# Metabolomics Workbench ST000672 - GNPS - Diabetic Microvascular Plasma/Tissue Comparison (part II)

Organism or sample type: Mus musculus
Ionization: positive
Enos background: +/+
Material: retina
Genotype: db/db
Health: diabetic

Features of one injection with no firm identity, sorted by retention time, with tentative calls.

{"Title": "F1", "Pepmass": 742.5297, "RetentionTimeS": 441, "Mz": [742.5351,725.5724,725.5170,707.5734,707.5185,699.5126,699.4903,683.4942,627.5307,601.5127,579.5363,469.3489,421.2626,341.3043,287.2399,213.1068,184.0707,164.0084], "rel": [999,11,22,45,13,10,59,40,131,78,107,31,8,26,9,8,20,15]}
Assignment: Best ion formula, uncertain: C39H78NNaO8P+. This scan alone may not settle the call.
Fragment ions: m/z 742.5351 precursor; m/z 699.4903 C37H73NaO8P+ loss of C2H5N; m/z 683.4942 C37H73NaO7P+ loss of C2H5NO; m/z 601.5127 C37H70NaO4+; m/z 341.3043 C21H41O3+; m/z 164.0084 C2H8NNaO4P+

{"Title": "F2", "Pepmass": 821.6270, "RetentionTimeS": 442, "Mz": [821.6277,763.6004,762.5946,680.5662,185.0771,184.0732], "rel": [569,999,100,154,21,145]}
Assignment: A weak lead: PC O-40:6, C48H86NO7P, [M+H]+. What was isolated is the M+1 isotope of that ion.

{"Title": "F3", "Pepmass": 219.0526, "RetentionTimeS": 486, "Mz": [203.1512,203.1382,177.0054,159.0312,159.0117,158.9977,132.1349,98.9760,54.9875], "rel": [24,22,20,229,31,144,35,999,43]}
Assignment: Reads as metal adduct ion.

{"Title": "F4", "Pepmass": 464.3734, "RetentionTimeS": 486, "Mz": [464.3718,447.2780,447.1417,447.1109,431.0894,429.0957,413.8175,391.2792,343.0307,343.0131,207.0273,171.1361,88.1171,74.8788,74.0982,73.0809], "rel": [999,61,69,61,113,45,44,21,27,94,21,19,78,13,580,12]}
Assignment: Best ion formula, uncertain: C28H50NO4+. This scan alone may not settle the call.

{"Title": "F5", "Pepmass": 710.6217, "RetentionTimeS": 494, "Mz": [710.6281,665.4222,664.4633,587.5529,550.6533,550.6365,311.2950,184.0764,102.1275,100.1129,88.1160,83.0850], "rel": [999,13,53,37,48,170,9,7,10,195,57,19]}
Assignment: Fragments with one fitting formula: 102.1275 C6H16N+, 100.1129 C6H14N+, 83.0850 C6H11+.

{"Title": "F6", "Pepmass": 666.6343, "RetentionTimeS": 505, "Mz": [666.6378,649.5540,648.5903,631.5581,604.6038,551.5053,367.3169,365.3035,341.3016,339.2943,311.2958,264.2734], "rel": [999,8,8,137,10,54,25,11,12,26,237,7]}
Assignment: Best ion formula, uncertain: C42H84NO4+. This scan alone may not settle the call.
Fragment ions: m/z 666.6378 precursor; m/z 604.6038 C40H78NO2+ loss of C2H6O2; m/z 551.5053 C35H67O4+; m/z 365.3035 C23H41O3+; m/z 311.2958 C20H39O2+

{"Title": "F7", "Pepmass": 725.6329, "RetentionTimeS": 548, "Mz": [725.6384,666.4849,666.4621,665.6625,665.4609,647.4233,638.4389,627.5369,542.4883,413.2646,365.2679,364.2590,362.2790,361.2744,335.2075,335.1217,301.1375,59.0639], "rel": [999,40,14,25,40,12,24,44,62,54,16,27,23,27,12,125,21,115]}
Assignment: Best ion formula, uncertain: C43H85N2O6+. Another ion of the same compound would help confirm this.

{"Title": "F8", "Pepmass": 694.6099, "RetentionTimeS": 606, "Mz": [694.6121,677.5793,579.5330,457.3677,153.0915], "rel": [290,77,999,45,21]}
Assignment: Candidate ion formulas, none certain: C46H80NO3+ (77% of fragment height).

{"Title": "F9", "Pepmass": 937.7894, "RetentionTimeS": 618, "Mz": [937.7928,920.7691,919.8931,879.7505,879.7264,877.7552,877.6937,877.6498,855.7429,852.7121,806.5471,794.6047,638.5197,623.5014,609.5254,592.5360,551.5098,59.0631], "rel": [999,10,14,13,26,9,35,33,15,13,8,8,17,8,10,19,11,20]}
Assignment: Best ion formula, uncertain: C59H105N2O6+. Another ion of the same compound would help confirm this.
Fragment ions: m/z 937.7928 precursor; m/z 920.7691 C59H102NO6+ loss of NH3; m/z 879.7505 C56H99N2O5+ loss of C3H6O; m/z 879.7264 C56H97NO6+•; m/z 877.7552 C57H99NO5+•; m/z 855.7429 C55H99O6+ loss of C4H6N2; m/z 852.7121 C54H94NO6+ loss of C5H11N; m/z 638.5197 C37H70N2O6+•; m/z 609.5254 C41H69O3+; m/z 592.5360 C40H68N2O+•; m/z 551.5098 C38H65NO+•

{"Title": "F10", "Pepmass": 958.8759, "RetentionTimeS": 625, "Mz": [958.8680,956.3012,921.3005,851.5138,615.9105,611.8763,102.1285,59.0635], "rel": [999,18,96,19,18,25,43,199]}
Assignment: Best ion formula, uncertain: C61H116NO6+.

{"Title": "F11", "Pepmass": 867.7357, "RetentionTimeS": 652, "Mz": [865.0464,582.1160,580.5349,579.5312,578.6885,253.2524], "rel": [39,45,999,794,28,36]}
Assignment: Best ion formula, uncertain: C56H99O6+.

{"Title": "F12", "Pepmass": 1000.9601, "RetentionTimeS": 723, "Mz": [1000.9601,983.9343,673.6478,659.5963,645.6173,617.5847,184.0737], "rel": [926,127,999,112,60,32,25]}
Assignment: Best ion formula, uncertain: C65H126NO5+.
Fragment ions: m/z 1000.9601 precursor; m/z 983.9343 C65H123O5+ loss of NH3; m/z 673.6478 C45H85O3+; m/z 659.5963 C43H79O4+; m/z 645.6173 C43H81O3+

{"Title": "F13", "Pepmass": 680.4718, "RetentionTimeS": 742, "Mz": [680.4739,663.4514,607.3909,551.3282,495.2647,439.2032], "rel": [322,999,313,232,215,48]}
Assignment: [M+NH4]+ of C42H63O4P; probably Tris(2,4-di-tert-butylphenyl)phosphate, CC(C)(C)c1ccc(OP(=O)(Oc2ccc(C(C)(C)C)cc2C(C)(C)C)Oc2ccc(C(C)(C)C)cc2C(C)(C)C)c(C(C)(C)C)c1 or a near isomer. Likely class: Organic phosphoric acids and derivatives.
Structure candidates for C42H63O4P [M+NH4]+, most likely first: Tris(2,4-di-tert-butylphenyl)phosphate, CC(C)(C)c1ccc(OP(=O)(Oc2ccc(C(C)(C)C)cc2C(C)(C)C)Oc2ccc(C(C)(C)C)cc2C(C)(C)C)c(C(C)(C)C)c1 (0.36); tris(3,5-ditert-butylphenyl) phosphate, CC(C)(C)c1cc(OP(=O)(Oc2cc(C(C)(C)C)cc(C(C)(C)C)c2)Oc2cc(C(C)(C)C)cc(C(C)(C)C)c2)cc(C(C)(C)C)c1 (0.04); other (0.60)
Fragment ions: m/z 680.4739 precursor; m/z 663.4514 C42H64O4P+ loss of NH3; m/z 607.3909 C38H56O4P+ loss of C4H11N; m/z 551.3282 C34H48O4P+; m/z 495.2647 C30H40O4P+; m/z 439.2032 C26H32O4P+

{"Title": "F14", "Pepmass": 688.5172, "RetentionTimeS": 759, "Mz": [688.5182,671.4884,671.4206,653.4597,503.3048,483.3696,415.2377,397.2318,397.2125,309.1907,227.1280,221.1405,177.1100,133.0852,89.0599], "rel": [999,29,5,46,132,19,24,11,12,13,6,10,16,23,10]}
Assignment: Neutral losses: NH3 to 671.4884. Fragments with one fitting formula: 89.0599 C4H9O2+.

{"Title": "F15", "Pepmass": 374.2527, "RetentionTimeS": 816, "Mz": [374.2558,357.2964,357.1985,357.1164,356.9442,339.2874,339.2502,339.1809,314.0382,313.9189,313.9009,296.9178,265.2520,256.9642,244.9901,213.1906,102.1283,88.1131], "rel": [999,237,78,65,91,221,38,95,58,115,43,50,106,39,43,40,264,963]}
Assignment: Fragments with one fitting formula: 102.1283 C6H16N+, 88.1131 C5H14N+.

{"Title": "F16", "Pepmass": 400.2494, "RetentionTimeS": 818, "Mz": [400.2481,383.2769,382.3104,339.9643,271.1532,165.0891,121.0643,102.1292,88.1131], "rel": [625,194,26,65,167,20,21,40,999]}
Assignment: Fragments with one fitting formula: 88.1131 C5H14N+. Candidate ion formulas, none certain: C21H38NO4S+ (45% of fragment height).

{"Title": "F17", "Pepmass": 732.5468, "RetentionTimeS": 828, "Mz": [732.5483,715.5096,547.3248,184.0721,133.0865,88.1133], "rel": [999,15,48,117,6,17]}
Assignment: Fragments with one fitting formula: 133.0865 C6H13O3+. Candidate ion formulas, none certain: C40H79NO8P+ (86% of fragment height).

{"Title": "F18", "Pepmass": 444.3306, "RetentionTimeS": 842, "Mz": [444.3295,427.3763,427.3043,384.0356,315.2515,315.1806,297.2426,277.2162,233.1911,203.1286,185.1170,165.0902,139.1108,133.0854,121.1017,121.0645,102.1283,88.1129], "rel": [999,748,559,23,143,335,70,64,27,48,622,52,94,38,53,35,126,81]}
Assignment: Neutral losses: NH3 to 427.3043. Fragments with one fitting formula: 121.1017 C9H13+, 102.1283 C6H16N+, 88.1129 C5H14N+.

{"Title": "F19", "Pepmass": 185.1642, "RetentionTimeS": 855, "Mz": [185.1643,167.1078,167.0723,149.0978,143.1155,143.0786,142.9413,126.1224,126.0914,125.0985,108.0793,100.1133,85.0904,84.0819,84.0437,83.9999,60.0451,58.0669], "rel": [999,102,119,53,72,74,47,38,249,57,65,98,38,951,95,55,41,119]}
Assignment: Best ion formula, uncertain: C10H21N2O+.
Fragment ions: m/z 185.1643 precursor; m/z 126.0914 C7H12NO+ loss of C3H9N; m/z 84.0819 C5H10N+; m/z 84.0437 C4H6NO+; m/z 60.0451 C2H6NO+

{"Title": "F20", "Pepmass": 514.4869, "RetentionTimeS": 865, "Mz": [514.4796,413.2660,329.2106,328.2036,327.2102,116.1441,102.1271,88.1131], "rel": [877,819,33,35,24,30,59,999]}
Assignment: Fragments with one fitting formula: 102.1271 C6H16N+, 88.1131 C5H14N+.

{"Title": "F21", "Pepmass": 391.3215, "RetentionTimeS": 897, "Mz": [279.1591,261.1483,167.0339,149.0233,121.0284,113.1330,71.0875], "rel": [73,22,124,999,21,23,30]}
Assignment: Likely formula C25H42O3 ([M+H]+, ion C25H43O3+).

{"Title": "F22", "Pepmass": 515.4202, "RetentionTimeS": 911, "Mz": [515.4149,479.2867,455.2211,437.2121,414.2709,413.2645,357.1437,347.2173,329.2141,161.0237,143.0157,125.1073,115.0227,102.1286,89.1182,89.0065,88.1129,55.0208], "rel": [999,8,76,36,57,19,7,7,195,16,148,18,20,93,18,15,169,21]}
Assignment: Fragments with one fitting formula: 125.1073 C7H13N2+, 102.1286 C6H16N+, 88.1129 C5H14N+.

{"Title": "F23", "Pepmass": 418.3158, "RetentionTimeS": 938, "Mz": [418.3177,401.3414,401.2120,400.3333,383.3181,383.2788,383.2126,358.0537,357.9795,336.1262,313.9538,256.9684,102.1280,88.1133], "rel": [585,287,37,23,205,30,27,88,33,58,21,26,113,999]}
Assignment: Best ion formula, uncertain: C22H44NO6+. Another ion of the same compound would help confirm this.

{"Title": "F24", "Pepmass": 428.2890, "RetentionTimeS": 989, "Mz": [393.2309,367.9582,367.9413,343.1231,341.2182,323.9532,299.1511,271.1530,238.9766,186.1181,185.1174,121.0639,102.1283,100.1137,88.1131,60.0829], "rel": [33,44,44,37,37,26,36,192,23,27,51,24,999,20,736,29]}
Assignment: Fragments with one fitting formula: 102.1283 C6H16N+, 88.1131 C5H14N+.

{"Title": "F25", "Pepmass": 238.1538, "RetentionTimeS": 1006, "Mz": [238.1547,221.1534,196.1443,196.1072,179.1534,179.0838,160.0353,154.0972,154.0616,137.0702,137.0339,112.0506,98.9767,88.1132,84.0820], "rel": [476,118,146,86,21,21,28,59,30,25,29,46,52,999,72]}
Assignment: Neutral losses: C2H2O to 196.1443. Candidate ion formulas, none certain: C12H20N3O2+ (75% of fragment height). If C12H20N3O2+: main product ions: 196.1443 C10H18N3O+, 196.1072 C9H14N3O2+, 154.0972 C7H12N3O+, 112.0506 C4H6N3O+, 88.1132 C5H14N+.
